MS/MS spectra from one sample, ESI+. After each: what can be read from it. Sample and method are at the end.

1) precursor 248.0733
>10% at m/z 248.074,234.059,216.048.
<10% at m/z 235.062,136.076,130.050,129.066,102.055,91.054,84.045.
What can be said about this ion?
Losses from the precursor: CH4O to 216.048. By mass alone: 91.054 C7H7+, 84.045 C4H6NO+. Formula candidates: C13H14NO2S+, score 0.79. The first would be C13H13NO2S as [M+H]+. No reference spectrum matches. Retention 4.4 min.

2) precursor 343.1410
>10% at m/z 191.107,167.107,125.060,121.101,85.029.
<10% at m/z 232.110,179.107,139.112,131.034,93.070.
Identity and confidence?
By mass alone: 139.112 C9H15O+, 125.060 C7H9O2+, 121.101 C9H13+, 93.070 C7H9+, 85.029 C4H5O2+. Formula candidates: C17H19N4O4+, score 0.13. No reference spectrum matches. Retention 3.2 min.

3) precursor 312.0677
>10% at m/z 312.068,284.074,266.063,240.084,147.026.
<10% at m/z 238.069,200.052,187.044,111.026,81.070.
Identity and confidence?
Losses from the precursor: CO to 284.074, CH2O2 to 266.063, C2H2O3 to 238.069. By mass alone: 81.070 C6H9+. Formula candidates: C17H14NO3S+, score 0.23; C11H15NNaO8+, score 0.22. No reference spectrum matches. Retention 4.1 min.

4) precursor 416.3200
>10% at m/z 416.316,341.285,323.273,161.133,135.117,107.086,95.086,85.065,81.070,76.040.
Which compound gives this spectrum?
By mass alone: 161.133 C12H17+, 135.117 C10H15+, 85.065 C5H9O+, 81.070 C6H9+, 76.040 C2H6NO2+. Formula: undetermined. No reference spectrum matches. Retention 4.4 min.

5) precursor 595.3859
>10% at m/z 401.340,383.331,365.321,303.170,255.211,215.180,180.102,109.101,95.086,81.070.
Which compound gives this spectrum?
The ion is C33H55O9+. Likely class: Steroids and steroid derivatives. A better scan would help confirm this. Estimated probability 0.94. Retention 4.2 min.

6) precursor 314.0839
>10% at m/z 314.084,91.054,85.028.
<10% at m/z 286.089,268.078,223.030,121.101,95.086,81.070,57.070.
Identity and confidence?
Losses from the precursor: CO to 286.089, CH2O2 to 268.078. By mass alone: 95.086 C7H11+, 91.054 C7H7+, 85.028 C4H5O2+, 81.070 C6H9+, 57.070 C4H9+. Commonly read as 91.054 (benzyl or tropylium), though other structures fit. Formula candidates: C17H16NO3S+, score 0.61; C11H17NNaO8+, score 0.22. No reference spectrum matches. Retention 5.3 min.

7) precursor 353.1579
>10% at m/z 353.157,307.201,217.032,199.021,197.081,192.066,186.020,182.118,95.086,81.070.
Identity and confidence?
By mass alone: 95.086 C7H11+, 81.070 C6H9+. Formula: undetermined. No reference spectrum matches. Retention 3.5 min.

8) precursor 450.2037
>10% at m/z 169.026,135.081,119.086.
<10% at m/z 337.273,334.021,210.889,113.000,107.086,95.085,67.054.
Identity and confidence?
By mass alone: 135.081 C9H11O+, 119.086 C9H11+. Formula candidates: C23H33NO6P+, score 0.44. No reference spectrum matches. Retention 5.3 min.

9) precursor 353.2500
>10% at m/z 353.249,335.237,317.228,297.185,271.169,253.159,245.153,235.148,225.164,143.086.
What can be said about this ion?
By mass alone: 143.086 C11H11+. Formula: undetermined. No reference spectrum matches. Retention 4.0 min.

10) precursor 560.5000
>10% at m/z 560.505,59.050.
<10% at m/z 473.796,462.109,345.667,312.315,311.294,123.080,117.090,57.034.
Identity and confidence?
By mass alone: 59.050 C3H7O+, 57.034 C3H5O+. Formula candidates: C31H66N3O5+, score 0.12. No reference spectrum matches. Retention 5.6 min.

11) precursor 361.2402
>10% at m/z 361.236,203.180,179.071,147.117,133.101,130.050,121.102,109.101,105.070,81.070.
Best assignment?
By mass alone: 147.117 C11H15+, 130.050 C5H8NO3+, 109.101 C8H13+, 105.070 C8H9+, 81.070 C6H9+. Formula: undetermined. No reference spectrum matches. Retention 4.5 min.

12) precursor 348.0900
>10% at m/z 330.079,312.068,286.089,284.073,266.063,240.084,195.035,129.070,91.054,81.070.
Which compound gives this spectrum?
Losses from the precursor: H2O to 330.079, 2 H2O to 312.068, CH2O2 + H2O to 284.073. By mass alone: 129.070 C10H9+, 91.054 C7H7+, 81.070 C6H9+. Commonly read as 91.054 (benzyl or tropylium), though other structures fit. Formula candidates: C11H19NNaO10+, score 0.57; C17H18NO5S+, score 0.42. The first would be C11H19NO10 as [M+Na]+. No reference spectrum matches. Retention 3.5 min.

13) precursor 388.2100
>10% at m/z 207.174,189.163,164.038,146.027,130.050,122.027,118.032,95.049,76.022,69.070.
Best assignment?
By mass alone: 130.050 C5H8NO3+, 95.049 C6H7O+, 69.070 C5H9+. Formula: undetermined. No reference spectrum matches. Retention 5.0 min.

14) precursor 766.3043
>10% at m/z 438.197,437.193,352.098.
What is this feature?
Tentative composition C39H45N5NaO10+. Estimated probability 0.54. Retention 4.9 min.

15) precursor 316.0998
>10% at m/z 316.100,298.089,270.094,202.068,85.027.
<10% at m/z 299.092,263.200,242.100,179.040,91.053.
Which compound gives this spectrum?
Losses from the precursor: H2O to 298.089, CH2O2 to 270.094. Ion C17H18NO3S+, likely [M+H]+ of C17H17NO3S; structure open. Estimated probability 0.90. Retention 4.2 min.

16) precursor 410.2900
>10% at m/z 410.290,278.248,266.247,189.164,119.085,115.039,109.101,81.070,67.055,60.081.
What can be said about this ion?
Losses from the precursor: C5H8O4 to 278.248. Ion C23H40NO5+, likely [M+H]+ of C23H39NO5; structure open. Estimated probability 0.78. Retention 4.6 min.

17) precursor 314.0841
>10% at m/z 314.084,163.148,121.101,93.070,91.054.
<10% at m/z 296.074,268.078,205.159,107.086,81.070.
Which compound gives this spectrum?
Losses from the precursor: H2O to 296.074, CH2O2 to 268.078. By mass alone: 107.086 C8H11+, 93.070 C7H9+, 91.054 C7H7+, 81.070 C6H9+. Commonly read as 91.054 (benzyl or tropylium), though other structures fit. Formula: undetermined. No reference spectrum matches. Retention 4.6 min.

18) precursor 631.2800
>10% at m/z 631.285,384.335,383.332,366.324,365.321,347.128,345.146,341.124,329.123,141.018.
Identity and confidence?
Formula: undetermined. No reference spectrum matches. Retention 4.5 min.

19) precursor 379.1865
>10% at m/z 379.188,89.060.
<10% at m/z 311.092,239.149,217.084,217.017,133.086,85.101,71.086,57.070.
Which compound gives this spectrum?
Tentative composition C22H28NaO4+. Estimated probability 0.57. Retention 5.1 min.

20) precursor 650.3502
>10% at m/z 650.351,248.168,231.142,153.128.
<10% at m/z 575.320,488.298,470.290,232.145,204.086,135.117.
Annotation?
Losses from the precursor: C2H5NO2 to 575.320, C6H10O5 to 488.298. The ion is C32H53NNaO11+. This ion alone may not settle the call. Retention 3.5 min.

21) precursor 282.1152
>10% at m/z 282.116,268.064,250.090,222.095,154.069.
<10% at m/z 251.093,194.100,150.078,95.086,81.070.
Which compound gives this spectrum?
Losses from the precursor: CH4O to 250.090, C2H4O2 to 222.095. Tentative composition C14H20NO3S+. Estimated probability 0.61. Retention 4.6 min.

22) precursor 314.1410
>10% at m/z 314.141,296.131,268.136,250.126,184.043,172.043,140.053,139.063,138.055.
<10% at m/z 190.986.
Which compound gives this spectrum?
Losses from the precursor: H2O to 296.131, CH2O2 to 268.136, CH2O2 + H2O to 250.126. Tentative composition C15H24NO4S+. Estimated probability 0.70. Retention 4.1 min.

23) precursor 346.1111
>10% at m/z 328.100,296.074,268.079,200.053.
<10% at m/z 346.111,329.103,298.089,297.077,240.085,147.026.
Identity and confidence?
Losses from the precursor: H2O to 328.100, C6H10O4 to 200.053. Formula candidates: C12H21NNaO9+, score 0.62; C18H20NO4S+, score 0.38. The first would be C12H21NO9 as [M+Na]+. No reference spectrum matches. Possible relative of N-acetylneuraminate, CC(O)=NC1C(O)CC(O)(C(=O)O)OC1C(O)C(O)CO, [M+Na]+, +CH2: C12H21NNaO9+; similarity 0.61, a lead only. Retention 3.9 min.

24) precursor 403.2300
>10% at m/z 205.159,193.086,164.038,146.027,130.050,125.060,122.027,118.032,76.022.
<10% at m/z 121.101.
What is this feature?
By mass alone: 130.050 C5H8NO3+, 125.060 C7H9O2+, 121.101 C9H13+. Formula: undetermined. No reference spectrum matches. Retention 4.5 min.

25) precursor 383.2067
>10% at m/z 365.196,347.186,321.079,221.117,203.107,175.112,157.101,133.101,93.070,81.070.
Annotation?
Losses from the precursor: H2O to 365.196, 2 H2O to 347.186. The ion is C20H31O7+. Estimated probability 0.92. Retention 3.9 min.

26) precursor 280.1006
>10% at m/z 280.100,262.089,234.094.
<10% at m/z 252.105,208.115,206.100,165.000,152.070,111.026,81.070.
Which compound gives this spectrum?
Losses from the precursor: H2O to 262.089, CO to 252.105, CH2O2 to 234.094, C2H2O3 to 206.100. Tentative composition C14H18NO3S+. Estimated probability 0.63. Retention 4.9 min.

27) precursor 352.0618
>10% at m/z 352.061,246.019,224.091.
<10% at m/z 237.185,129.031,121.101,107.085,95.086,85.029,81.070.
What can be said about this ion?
By mass alone: 121.101 C9H13+, 107.085 C8H11+, 95.086 C7H11+, 85.029 C4H5O2+, 81.070 C6H9+. Formula: undetermined. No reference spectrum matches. Retention 4.1 min.

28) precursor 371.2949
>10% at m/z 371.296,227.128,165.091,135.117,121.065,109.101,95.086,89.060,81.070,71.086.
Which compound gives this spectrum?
The ion is C25H39O2+. A better scan would help confirm this. Estimated probability 0.95. Retention 5.4 min.

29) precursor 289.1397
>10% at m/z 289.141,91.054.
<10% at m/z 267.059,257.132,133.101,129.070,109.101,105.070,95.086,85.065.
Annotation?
Tentative composition C15H22NaO4+. This ion alone may not settle the call. Estimated probability 0.88. Retention 5.1 min.

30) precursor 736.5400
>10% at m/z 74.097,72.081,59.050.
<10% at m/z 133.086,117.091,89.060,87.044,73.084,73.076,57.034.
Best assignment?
By mass alone: 74.097 C4H12N+, 72.081 C4H10N+, 59.050 C3H7O+. Formula: undetermined. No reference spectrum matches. Retention 5.9 min.

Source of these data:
Organism or sample type: Homo sapiens
MS platform: Q Exactive
This injection: material: urine; extract: methanol; method: C18 positive ESI, Q Exactive; clinical group: healthy
Title: Amerindians UrbanizationGradient
Tags: feces, urine, skin, urban
MassIVE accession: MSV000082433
